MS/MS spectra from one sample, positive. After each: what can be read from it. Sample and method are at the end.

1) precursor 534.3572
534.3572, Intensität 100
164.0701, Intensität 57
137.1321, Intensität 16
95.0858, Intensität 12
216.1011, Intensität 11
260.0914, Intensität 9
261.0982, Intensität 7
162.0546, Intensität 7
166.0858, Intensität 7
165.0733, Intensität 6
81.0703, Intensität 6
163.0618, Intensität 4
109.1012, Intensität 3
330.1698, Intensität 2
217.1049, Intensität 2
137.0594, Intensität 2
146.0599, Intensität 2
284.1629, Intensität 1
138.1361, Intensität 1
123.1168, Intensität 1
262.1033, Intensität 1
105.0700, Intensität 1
Fragments with one fitting formula: 109.1012 C8H13+, 95.0858 C7H11+, 81.0703 C6H9+. Elutes at 15.8 min.

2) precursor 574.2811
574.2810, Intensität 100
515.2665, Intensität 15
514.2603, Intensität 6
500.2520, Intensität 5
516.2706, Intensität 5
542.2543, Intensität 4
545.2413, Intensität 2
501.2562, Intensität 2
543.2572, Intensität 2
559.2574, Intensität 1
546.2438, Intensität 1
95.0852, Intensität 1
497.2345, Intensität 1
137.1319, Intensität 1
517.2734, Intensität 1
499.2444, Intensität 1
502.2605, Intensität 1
Neutral losses: CH4O to 542.2543, C2H4O2 to 514.2603. Fragments with one fitting formula: 95.0852 C7H11+. Candidate ion formulas, none certain: C34H40NO7+, score 0.22. Elutes at 15.9 min.

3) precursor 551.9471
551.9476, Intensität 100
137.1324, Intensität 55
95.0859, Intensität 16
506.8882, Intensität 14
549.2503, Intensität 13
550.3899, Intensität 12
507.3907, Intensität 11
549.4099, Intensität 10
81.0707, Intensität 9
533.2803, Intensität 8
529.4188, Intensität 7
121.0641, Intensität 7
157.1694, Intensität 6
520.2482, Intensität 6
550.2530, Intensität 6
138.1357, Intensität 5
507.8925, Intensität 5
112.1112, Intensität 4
Neutral losses: C2H7N to 506.8882. Fragments with one fitting formula: 157.1694 C9H21N2+, 112.1112 C7H14N+, 95.0859 C7H11+, 81.0707 C6H9+. Elutes at 15.9 min.

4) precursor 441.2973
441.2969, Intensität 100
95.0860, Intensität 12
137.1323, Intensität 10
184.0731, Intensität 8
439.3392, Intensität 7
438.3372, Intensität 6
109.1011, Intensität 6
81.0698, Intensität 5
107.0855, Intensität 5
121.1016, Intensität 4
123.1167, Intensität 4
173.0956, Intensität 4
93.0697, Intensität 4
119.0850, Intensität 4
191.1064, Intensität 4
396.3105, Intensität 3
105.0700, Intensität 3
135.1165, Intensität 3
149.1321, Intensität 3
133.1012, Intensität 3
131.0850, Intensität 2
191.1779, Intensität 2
Fragments with one fitting formula: 149.1321 C11H17+, 133.1012 C10H13+, 131.0850 C10H11+, 119.0850 C9H11+, 109.1011 C8H13+, 107.0855 C8H11+, 105.0700 C8H9+, 95.0860 C7H11+, 93.0697 C7H9+, 81.0698 C6H9+. Candidate ion formulas, none certain: C28H41O4+, score 0.20. Elutes at 15.9 min.

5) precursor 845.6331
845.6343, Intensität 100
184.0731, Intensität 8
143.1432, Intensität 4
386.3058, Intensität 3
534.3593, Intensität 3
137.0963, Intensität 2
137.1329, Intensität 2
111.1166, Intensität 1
Fragments with one fitting formula: 111.1166 C8H15+. Elutes at 15.8 min.

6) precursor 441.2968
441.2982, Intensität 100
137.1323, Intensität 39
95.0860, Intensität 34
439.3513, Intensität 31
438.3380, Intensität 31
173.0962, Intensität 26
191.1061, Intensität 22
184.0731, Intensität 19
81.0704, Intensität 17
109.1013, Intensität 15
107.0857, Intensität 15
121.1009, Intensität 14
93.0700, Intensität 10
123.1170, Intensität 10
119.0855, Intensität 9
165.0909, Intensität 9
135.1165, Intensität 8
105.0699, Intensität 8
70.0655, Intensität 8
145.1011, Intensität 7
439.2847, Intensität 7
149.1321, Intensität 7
Fragments with one fitting formula: 149.1321 C11H17+, 145.1011 C11H13+, 119.0855 C9H11+, 109.1013 C8H13+, 107.0857 C8H11+, 105.0699 C8H9+, 95.0860 C7H11+, 93.0700 C7H9+, 81.0704 C6H9+, 70.0655 C4H8N+. Elutes at 16.0 min.

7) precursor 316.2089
316.2089, Intensität 100 C20H30NS+ precursor
232.1153, Intensität 34 C14H18NS+ (loss of C6H12)
138.0375, Intensität 28 C7H8NS+
107.0856, Intensität 14 C8H11+
125.0292, Intensität 13
124.0218, Intensität 12 C6H6NS+
220.1152, Intensität 9 C13H18NS+ (loss of C7H12)
126.0361, Intensität 8 C6H8NS+
109.1014, Intensität 7 C8H13+
166.0690, Intensität 7 C9H12NS+
95.0861, Intensität 6 C7H11+
81.0701, Intensität 6 C6H9+
191.1796, Intensität 6 C14H23+
192.0841, Intensität 5 C11H14NS+
93.0693, Intensität 5 C7H9+
121.1002, Intensität 5
Best ion formula, uncertain: C20H30NS+. Confidence 0.51. Elutes at 15.8 min.

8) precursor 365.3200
365.3189, Intensität 100 C27H41+ precursor
157.1001, Intensität 37 C12H13+
81.0703, Intensität 17 C6H9+
95.0854, Intensität 13 C7H11+
109.1013, Intensität 10 C8H13+
159.1160, Intensität 8 C12H15+
183.1161, Intensität 8 C14H15+
105.0696, Intensität 8 C8H9+
211.1475, Intensität 7 C16H19+
363.3033, Intensität 7
107.0850, Intensität 6 C8H11+
171.1156, Intensität 6 C13H15+
133.1007, Intensität 6 C10H13+
197.1319, Intensität 5 C15H17+
145.1002, Intensität 5 C11H13+
119.0853, Intensität 5 C9H11+
93.0695, Intensität 5 C7H9+
143.0839, Intensität 5
185.1310, Intensität 5 C14H17+
217.1932, Intensität 4 C16H25+
Likely formula C27H44O2 ([M+H-2H2O]+, ion C27H41+). Class: Steroids and steroid derivatives. Confidence 0.79. Elutes at 15.7 min.

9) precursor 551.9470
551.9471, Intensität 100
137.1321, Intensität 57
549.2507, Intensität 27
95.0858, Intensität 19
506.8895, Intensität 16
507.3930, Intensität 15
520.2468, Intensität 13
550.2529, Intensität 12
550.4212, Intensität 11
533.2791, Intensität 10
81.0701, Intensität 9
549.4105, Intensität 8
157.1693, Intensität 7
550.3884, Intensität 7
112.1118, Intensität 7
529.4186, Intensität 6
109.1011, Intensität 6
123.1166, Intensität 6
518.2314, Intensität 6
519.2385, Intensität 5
Neutral losses: C2H7N to 506.8895. Fragments with one fitting formula: 157.1693 C9H21N2+, 112.1118 C7H14N+, 109.1011 C8H13+, 95.0858 C7H11+, 81.0701 C6H9+. Elutes at 15.9 min.

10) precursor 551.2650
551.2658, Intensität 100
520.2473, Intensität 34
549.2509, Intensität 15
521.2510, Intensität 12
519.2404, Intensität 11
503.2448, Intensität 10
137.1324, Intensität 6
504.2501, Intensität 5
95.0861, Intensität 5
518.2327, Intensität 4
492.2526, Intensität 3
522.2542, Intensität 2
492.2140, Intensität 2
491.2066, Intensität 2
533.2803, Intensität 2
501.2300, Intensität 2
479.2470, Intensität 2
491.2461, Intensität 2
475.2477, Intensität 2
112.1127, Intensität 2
Neutral losses: CH4O to 519.2404. Fragments with one fitting formula: 95.0861 C7H11+. Elutes at 15.8 min.

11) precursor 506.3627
506.3633, Intensität 100 C33H48NO3+ precursor
121.0647, Intensität 52 C8H9O+
490.3684, Intensität 35
95.0859, Intensität 20 C7H11+
137.1329, Intensität 15
105.0701, Intensität 11 C8H9+
177.1639, Intensität 10 C13H21+
491.3706, Intensität 10
107.0857, Intensität 9 C8H11+
121.1012, Intensität 9
81.0705, Intensität 9 C6H9+
503.3355, Intensität 8
234.1118, Intensität 8 C13H16NO3+
109.1016, Intensität 8 C8H13+
259.2422, Intensität 7 C19H31+
504.3448, Intensität 6
149.1325, Intensität 6 C11H17+
119.0854, Intensität 6 C9H11+
135.1172, Intensität 6
123.1171, Intensität 5
93.0704, Intensität 4 C7H9+
133.1017, Intensität 4 C10H13+
Best ion formula, uncertain: C33H48NO3+. Confidence 0.52. Elutes at 15.8 min.

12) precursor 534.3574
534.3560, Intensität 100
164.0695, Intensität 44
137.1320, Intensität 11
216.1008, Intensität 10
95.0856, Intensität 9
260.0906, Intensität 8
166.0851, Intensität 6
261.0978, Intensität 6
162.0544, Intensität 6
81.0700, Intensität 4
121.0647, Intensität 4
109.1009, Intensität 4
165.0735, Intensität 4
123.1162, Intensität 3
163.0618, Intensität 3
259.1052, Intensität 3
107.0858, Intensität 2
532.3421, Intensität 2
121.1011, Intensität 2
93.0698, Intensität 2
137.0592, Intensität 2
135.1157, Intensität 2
Candidate ion formulas, none certain: C34H48NO4+, score 0.51; C27H53NO7P+, score 0.18. If C34H48NO4+: peaks explained: 260.0906 C14H14NO4+, 216.1008 C13H14NO2+, 166.0851 C9H12NO2+, 164.0695 C9H10NO2+, 162.0544 C9H8NO2+, 121.0647 C8H9O+, 109.1009 C8H13+, 107.0858 C8H11+, 95.0856 C7H11+, 81.0700 C6H9+. Elutes at 15.7 min.

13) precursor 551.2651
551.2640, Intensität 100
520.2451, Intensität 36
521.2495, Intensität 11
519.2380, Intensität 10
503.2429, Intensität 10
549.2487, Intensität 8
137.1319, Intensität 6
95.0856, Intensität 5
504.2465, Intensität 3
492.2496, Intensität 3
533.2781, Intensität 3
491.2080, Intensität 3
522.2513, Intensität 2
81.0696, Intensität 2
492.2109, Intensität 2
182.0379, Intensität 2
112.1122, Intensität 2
Neutral losses: CH4O to 519.2380. Fragments with one fitting formula: 95.0856 C7H11+, 81.0696 C6H9+. Elutes at 15.7 min.

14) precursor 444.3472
444.3471, Intensität 100 C28H46NO3+ precursor
442.3683, Intensität 52
95.0858, Intensität 33 C7H11+
137.1323, Intensität 33
81.0703, Intensität 14 C6H9+
109.1013, Intensität 8 C8H13+
107.0858, Intensität 6 C8H11+
121.1010, Intensität 5
123.1167, Intensität 5
96.0887, Intensität 4
184.0738, Intensität 4
138.1358, Intensität 4
105.0701, Intensität 4 C8H9+
93.0704, Intensität 4 C7H9+
149.1320, Intensität 3 C11H17+
119.0854, Intensität 3 C9H11+
152.1067, Intensität 3 C9H14NO+
442.2997, Intensität 3
135.1169, Intensität 3
133.1008, Intensität 3 C10H13+
306.2432, Intensität 2 C19H32NO2+
193.1454, Intensität 2
Best ion formula, uncertain: C28H46NO3+. A better scan would help confirm this. Confidence 0.83. Elutes at 15.8 min.

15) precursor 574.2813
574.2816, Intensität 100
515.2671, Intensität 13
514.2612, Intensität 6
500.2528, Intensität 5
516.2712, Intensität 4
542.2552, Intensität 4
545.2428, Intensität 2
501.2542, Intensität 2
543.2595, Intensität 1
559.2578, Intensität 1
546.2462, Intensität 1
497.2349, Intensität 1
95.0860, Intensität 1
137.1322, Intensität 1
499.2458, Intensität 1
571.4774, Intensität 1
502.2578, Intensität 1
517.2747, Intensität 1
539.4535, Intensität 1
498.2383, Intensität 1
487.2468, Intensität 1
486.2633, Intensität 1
Neutral losses: CH4O to 542.2552, C2H4O2 to 514.2612. Fragments with one fitting formula: 95.0860 C7H11+. Candidate ion formulas, none certain: C34H40NO7+, score 0.08. Elutes at 15.9 min.

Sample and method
Sample origin: Tethya (sponge)
Material: frozen sponge tissue
Method: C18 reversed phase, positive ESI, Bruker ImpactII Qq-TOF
Setting: Solomon Islands
Extract: dichloromethane-methanol (1:1)
Project: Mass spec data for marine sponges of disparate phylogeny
